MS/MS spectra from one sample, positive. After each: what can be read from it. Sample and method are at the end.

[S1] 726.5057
(79.0548 0.161) <C6H7+>,(81.0705 0.422) <C6H9+>,(82.0746 0.050),(83.0869 0.074),(91.0547 0.084) <C7H7+>,(93.0704 0.257) <C7H9+>,(95.0860 0.397) <C7H11+>,(97.1023 0.051) <C7H13+>,(105.0714 0.067),(107.0859 0.145) <C8H11+>,(109.1016 0.212) <C8H13+>,(113.0012 0.044),(119.0858 0.107) <C9H11+>,(121.1014 0.194) <C9H13+>,(123.1185 0.078),(131.0871 0.056),(133.1028 0.096),(135.1185 0.127),(147.1190 0.064),(149.1344 0.053),(159.1185 0.030),(161.1340 0.029),(163.1502 0.022),(169.0262 0.125) <C4H10O5P+>,(175.1505 0.048),(261.2236 0.023),(263.2410 0.049),(317.2508 0.023),(447.3535 0.024),(573.4963 0.060),(597.4871 1.000),(598.4912 0.494),(599.5007 0.349),(685.4349 0.184),(686.4528 0.069),(687.4521 0.021)
Result: Ion formula C40H73NO8P+; adduct and structure open. Likely class: Glycerophospholipids. Estimated probability 0.98. Observed at 6.4 min.

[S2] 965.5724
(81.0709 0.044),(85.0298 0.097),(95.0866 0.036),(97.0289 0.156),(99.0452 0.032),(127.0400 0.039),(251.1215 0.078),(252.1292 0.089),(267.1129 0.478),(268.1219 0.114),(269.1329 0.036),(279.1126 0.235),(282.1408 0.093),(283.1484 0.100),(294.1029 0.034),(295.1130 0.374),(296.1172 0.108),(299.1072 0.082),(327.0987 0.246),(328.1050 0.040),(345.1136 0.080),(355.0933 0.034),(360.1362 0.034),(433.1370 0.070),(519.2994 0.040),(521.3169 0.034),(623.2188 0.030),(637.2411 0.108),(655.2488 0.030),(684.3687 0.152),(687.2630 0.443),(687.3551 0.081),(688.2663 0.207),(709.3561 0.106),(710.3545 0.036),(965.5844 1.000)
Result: Fragments with one fitting formula: 127.0400 C6H7O3+, 97.0289 C5H5O2+. Observed at 6.4 min.

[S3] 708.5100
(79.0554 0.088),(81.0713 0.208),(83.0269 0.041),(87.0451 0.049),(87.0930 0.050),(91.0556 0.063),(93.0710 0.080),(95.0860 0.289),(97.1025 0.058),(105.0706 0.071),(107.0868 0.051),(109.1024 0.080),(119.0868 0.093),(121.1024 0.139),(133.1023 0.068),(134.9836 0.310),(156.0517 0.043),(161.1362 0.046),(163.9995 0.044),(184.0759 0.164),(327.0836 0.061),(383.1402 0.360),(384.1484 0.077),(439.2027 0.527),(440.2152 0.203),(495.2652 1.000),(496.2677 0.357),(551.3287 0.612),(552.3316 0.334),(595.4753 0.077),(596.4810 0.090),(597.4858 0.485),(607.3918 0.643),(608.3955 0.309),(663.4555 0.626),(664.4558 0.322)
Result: Mass differences fit C2H7N to 663.4555. Fragments with one fitting formula: 133.1023 C10H13+, 105.0706 C8H9+, 95.0860 C7H11+. Observed at 6.3 min.

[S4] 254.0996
(86.0614 0.027),(87.0446 0.599) <C4H7O2+>,(88.0490 0.030),(101.0613 0.047),(172.0968 1.000) <C8H14NO3+>,(173.1003 0.109),(186.1126 0.060) <C9H16NO3+>,(194.0788 0.059) <C8H13NNaO3+>
Result: [M+Na]+ of C10H17NO5; best candidate, uncertain: 2-[acetyl(2-acetyloxyethyl)amino]ethyl acetate, CC(=O)OCCN(CCOC(C)=O)C(C)=O. Likely class: Carboxylic acids and derivatives. Estimated probability 0.65. Observed at 6.5 min.
Ranked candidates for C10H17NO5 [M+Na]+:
0.65 2-[acetyl(2-acetyloxyethyl)amino]ethyl acetate, CC(=O)OCCN(CCOC(C)=O)C(C)=O
0.35 other

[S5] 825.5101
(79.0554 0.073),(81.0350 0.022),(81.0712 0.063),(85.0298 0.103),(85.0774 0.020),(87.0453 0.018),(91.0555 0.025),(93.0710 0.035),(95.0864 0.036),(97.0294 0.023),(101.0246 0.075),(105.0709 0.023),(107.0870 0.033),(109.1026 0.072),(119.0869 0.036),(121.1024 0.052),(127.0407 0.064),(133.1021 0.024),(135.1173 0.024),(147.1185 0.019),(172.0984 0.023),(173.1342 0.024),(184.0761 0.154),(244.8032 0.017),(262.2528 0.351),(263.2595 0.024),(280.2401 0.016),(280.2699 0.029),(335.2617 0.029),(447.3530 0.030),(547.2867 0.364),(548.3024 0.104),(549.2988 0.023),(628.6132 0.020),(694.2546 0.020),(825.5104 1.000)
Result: Fragments with one fitting formula: 135.1173 C10H15+, 133.1021 C10H13+, 97.0294 C5H5O2+, 95.0864 C7H11+. Observed at 6.4 min.

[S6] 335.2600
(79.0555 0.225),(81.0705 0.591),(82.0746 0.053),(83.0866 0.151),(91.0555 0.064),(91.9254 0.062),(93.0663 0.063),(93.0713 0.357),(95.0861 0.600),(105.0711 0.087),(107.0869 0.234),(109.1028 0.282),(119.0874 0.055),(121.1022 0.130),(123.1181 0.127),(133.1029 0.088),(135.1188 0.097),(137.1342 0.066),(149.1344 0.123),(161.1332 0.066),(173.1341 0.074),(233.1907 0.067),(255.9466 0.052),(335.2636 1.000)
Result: Fragments with one fitting formula: 161.1332 C12H17+, 121.1022 C9H13+, 95.0861 C7H11+, 81.0705 C6H9+. Observed at 6.3 min.

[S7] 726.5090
(79.0556 0.185),(81.0705 0.520) <C6H9+>,(83.0870 0.092),(91.0557 0.130),(93.0704 0.350) <C7H9+>,(95.0860 0.510) <C7H11+>,(97.1024 0.076) <C7H13+>,(105.0705 0.056) <C8H9+>,(107.0859 0.240) <C8H11+>,(109.1028 0.247),(113.0012 0.075),(119.0873 0.108),(121.1014 0.248) <C9H13+>,(123.1185 0.132),(131.0868 0.037),(133.1013 0.134) <C10H13+>,(135.1186 0.175),(137.0608 0.033),(137.1339 0.035),(147.1187 0.080),(149.1344 0.086),(159.1184 0.037),(161.1345 0.079),(169.0266 0.175) <C4H10O5P+>,(173.1355 0.030),(175.1497 0.038),(261.2240 0.070),(262.2529 0.221) <C18H32N+>,(263.2395 0.038),(335.2605 0.028),(447.3549 0.036),(573.4984 0.126),(597.4879 1.000),(598.4918 0.622),(599.5003 0.391),(685.4417 0.033)
Result: Ion formula C40H73NO8P+; adduct and structure open. Likely class: Glycerophospholipids. Estimated probability 0.98. Observed at 6.6 min.

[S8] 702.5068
(79.0548 0.088) <C6H7+>,(81.0705 0.237) <C6H9+>,(83.0861 0.104) <C6H11+>,(85.1018 0.135) <C6H13+>,(91.0558 0.053),(93.0704 0.192) <C7H9+>,(95.0860 0.317) <C7H11+>,(97.1027 0.072),(105.0715 0.045),(107.0859 0.119) <C8H11+>,(109.1027 0.145),(113.0012 0.042),(119.0871 0.050),(121.1014 0.142) <C9H13+>,(123.1187 0.056),(131.0870 0.021),(133.1029 0.060),(135.1172 0.079) <C10H15+>,(145.1030 0.037),(147.1185 0.046),(149.1343 0.041),(161.1339 0.022),(169.0261 0.143) <C4H10O5P+>,(184.0736 0.266) <C5H15NO4P+>,(239.2410 0.047),(261.2259 0.048),(313.2774 0.021),(573.4046 0.041),(573.4875 1.000) <C37H65O4+>,(574.4910 0.512),(575.5007 0.341)
Result: Best ion formula, uncertain: C38H73NO8P+. Estimated probability 0.68. Observed at 6.5 min.

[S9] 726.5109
(79.0550 0.168) <C6H7+>,(81.0705 0.472) <C6H9+>,(83.0822 0.023),(83.0869 0.097),(89.0609 0.024),(91.0556 0.093),(93.0704 0.320) <C7H9+>,(95.0860 0.437) <C7H11+>,(97.1027 0.085),(105.0716 0.103),(107.0871 0.163),(109.1015 0.213) <C8H13+>,(113.0009 0.028),(119.0870 0.094),(121.1028 0.220),(123.1186 0.102),(131.0865 0.066) <C10H11+>,(133.1026 0.046) <C10H13+>,(135.1188 0.125),(137.1339 0.041) <C10H17+>,(145.1030 0.038),(147.1186 0.073),(149.1344 0.086),(159.1190 0.032),(161.1339 0.045) <C12H17+>,(169.0285 0.166),(173.1348 0.029),(175.1502 0.032),(184.0756 0.021),(261.2249 0.035),(263.2404 0.080),(571.4891 0.029),(573.4886 0.180) <C37H65O4+>,(597.4877 1.000),(598.4897 0.490),(599.5037 0.292) <C39H67O4+>
Result: Ion formula C40H73NO8P+; adduct and structure open. Likely class: Glycerophospholipids. Estimated probability 0.98. Observed at 6.3 min.

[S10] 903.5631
(85.0767 0.624) <C4H9N2+>,(101.0718 0.058) <C4H9N2O+>,(111.0929 0.099) <C6H11N2+>,(117.8351 0.047),(128.0838 0.272),(128.1201 0.237),(130.0999 0.047),(193.9632 0.049),(259.1215 0.051),(279.1243 0.066),(450.2096 0.073),(460.2827 0.056) <C25H38N3O5+>,(495.2479 0.203),(505.2282 0.069),(523.2340 0.364) <C31H31N4O4+>,(524.2463 0.088) <C33H34NO5+>,(537.2526 0.108),(550.2296 0.060),(551.2282 0.366) <C32H31N4O5+>,(552.2411 0.087) <C34H34NO6+>,(555.2625 0.598) <C32H35N4O5+>,(556.2739 0.210) <C37H36N2O3+•>,(565.2567 0.346) <C34H35N3O5+•>,(581.2388 0.474) <C33H33N4O6+>,(582.2578 0.300),(583.2560 1.000) <C33H35N4O6+>,(584.2705 0.267) <C38H36N2O4+•>,(593.2455 0.150),(594.2542 0.077),(597.2813 0.101),(625.2638 0.593),(626.2821 0.267),(674.4545 0.064) <C41H60N3O5+>,(861.5712 0.199) <C54H75N3O6+•>,(862.5694 0.227)
Result: Best ion formula, uncertain: C55H75N4O7+. The call may need more than this one scan. Estimated probability 0.62. Observed at 6.3 min.
Ranked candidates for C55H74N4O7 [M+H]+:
0.10 C=Cc1c(C)c2cc3nc(c4c5nc(cc6[nH]c(cc1[nH]2)c(C)c6CC)C(C)=C5C(=O)OC4(O)C(=O)OC)C(CCC(=O)OCC=C(C)CCCC(C)CCCC(C)CCCC(C)C)C3C
0.90 other

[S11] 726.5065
(79.0548 0.168) <C6H7+>,(81.0705 0.414) <C6H9+>,(83.0869 0.076),(91.0554 0.035),(93.0704 0.292) <C7H9+>,(95.0511 0.024),(95.0861 0.350) <C7H11+>,(97.1026 0.040),(105.0711 0.087) <C8H9+>,(107.0859 0.160) <C8H11+>,(109.1016 0.201) <C8H13+>,(113.0010 0.032),(119.0865 0.067) <C9H11+>,(121.1028 0.156),(123.1182 0.035),(131.0867 0.033),(133.1029 0.122),(135.1092 0.040),(135.1186 0.141),(137.1334 0.033),(147.1179 0.038),(149.1343 0.080),(161.1338 0.036),(163.1489 0.023),(169.0279 0.081),(187.9824 0.024),(189.1660 0.030),(261.2245 0.024),(263.2381 0.025),(319.7642 0.024),(337.2791 0.024),(451.4837 0.024),(573.4977 0.120),(597.4877 1.000),(598.4911 0.625),(599.5019 0.354)
Result: Ion formula C40H73NO8P+; adduct and structure open. Estimated probability 0.98. Observed at 6.5 min.

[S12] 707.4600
(79.0554 0.041) <C6H7+>,(81.0713 0.191),(83.0865 0.056) <C6H11+>,(85.1027 0.033),(93.0714 0.110),(95.0861 0.176) <C7H11+>,(97.1024 0.032),(105.0714 0.028),(107.0871 0.079),(109.1018 0.146) <C8H13+>,(119.0867 0.033),(121.1023 0.070) <C9H13+>,(123.1185 0.085),(134.9819 1.000) <CH5NaO4P+>,(135.1179 0.023),(159.1184 0.021),(451.2265 0.028),(495.2764 0.037),(551.3405 0.032),(573.4883 0.206),(574.4987 0.039),(575.5099 0.027),(577.5272 0.090),(578.5341 0.036),(595.4695 0.753),(596.4736 0.435),(597.4832 0.351),(607.3984 0.035),(663.4692 0.026),(707.4594 0.316) <precursor>
Result: Best ion formula, uncertain: C38H69NaO8P+. This scan alone may not settle the call. Estimated probability 0.77. Observed at 6.6 min.
Ranked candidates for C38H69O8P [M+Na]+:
0.12 CCC=CCC=CCC=CCCCCCCCC(=O)OC(COC(=O)CCCCCCCCCCCCCCC)COP(=O)(O)OC
0.04 CCCC=CCC=CCCCCCCCC(=O)OC(COC(=O)CCCCCCCC=CCCCCCCCC)COP(=O)(O)OC
0.04 CCC=CCC=CCC=CCCCCCCCCCC(=O)OC(COC(=O)CCCCCCCCCCCCC)COP(=O)(O)OC
0.80 other

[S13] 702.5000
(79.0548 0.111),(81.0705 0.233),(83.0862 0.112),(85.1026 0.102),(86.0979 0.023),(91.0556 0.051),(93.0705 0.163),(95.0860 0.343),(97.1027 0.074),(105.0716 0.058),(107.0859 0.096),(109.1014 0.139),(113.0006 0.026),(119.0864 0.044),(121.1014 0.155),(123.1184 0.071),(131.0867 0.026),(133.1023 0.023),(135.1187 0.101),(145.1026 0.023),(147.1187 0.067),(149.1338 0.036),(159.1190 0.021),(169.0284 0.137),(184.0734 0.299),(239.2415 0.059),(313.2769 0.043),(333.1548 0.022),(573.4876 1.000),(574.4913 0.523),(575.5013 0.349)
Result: Fragments with one fitting formula: 121.1014 C9H13+, 109.1014 C8H13+, 107.0859 C8H11+, 95.0860 C7H11+, 93.0705 C7H9+, 83.0862 C6H11+, 81.0705 C6H9+, 79.0548 C6H7+. Observed at 6.3 min.

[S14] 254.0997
(86.0615 0.033),(87.0446 0.553) <C4H7O2+>,(88.0489 0.028),(101.0612 0.040),(172.0762 0.034),(172.0968 1.000) <C8H14NO3+>,(173.1006 0.099),(186.1152 0.072),(194.0789 0.057) <C8H13NNaO3+>
Result: [M+Na]+ of C10H17NO5; best candidate, uncertain: 2-[acetyl(2-acetyloxyethyl)amino]ethyl acetate, CC(=O)OCCN(CCOC(C)=O)C(C)=O. Likely class: Carboxylic acids and derivatives. Estimated probability 0.65. Observed at 6.4 min.
Ranked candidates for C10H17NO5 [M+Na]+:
0.65 2-[acetyl(2-acetyloxyethyl)amino]ethyl acetate, CC(=O)OCCN(CCOC(C)=O)C(C)=O
0.35 other

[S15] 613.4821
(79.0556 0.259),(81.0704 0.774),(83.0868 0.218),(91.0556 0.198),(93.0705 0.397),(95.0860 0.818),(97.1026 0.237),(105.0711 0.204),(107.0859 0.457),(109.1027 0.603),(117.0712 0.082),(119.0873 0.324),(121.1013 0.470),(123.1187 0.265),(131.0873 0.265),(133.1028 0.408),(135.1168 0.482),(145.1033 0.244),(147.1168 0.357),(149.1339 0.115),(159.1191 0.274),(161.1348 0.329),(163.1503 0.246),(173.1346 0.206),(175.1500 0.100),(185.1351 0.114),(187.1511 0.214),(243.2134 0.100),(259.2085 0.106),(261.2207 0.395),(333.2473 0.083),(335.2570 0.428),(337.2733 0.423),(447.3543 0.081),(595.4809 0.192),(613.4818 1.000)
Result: Ion formula C39H65O5+; adduct and structure open. This scan alone may not settle the call. Observed at 6.4 min.

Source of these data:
Source: Zea mays
Acquired on: Q-Exactive
Method: Q-Exactive LC-MS/MS
Health: healthy
Title: 3D-Maize I
MassIVE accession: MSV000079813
